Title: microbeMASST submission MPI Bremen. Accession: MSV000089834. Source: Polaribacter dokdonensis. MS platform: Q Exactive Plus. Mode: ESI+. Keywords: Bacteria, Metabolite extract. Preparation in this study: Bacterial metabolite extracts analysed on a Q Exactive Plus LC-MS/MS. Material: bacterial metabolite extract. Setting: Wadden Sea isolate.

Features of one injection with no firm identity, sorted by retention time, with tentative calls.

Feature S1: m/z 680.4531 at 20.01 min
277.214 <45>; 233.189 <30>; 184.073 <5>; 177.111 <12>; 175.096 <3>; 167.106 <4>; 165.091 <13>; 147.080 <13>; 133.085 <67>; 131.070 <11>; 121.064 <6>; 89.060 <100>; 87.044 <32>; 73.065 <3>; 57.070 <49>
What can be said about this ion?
Main product ions: 133.085 C6H13O3+, 89.060 C4H9O2+, 87.044 C4H7O2+, 57.070 C4H9+. Best ion formula, uncertain: C34H66NO12+. Confidence 0.58.

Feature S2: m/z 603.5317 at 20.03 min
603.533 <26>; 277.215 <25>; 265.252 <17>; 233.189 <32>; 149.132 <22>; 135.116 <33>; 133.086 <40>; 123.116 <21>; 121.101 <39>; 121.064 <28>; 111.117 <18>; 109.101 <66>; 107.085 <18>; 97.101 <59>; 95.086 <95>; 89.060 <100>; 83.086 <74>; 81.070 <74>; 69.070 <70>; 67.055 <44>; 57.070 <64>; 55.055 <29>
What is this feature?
Best ion formula, uncertain: C39H71O4+.

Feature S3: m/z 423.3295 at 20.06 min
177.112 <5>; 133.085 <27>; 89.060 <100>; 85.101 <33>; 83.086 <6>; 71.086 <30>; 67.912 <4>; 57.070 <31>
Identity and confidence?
[M+H]+ of C22H46O7; a weak lead is CCCCCCCCCCOCCOCCOCCOCCOCCOCCO or something close to it. Class: Organooxygen compounds. Confidence 0.60.
Candidates for C22H46O7 [M+H]+, with the chance of each: CCCCCCCCCCOCCOCCOCCOCCOCCOCCO, p=0.60; something else, p=0.40
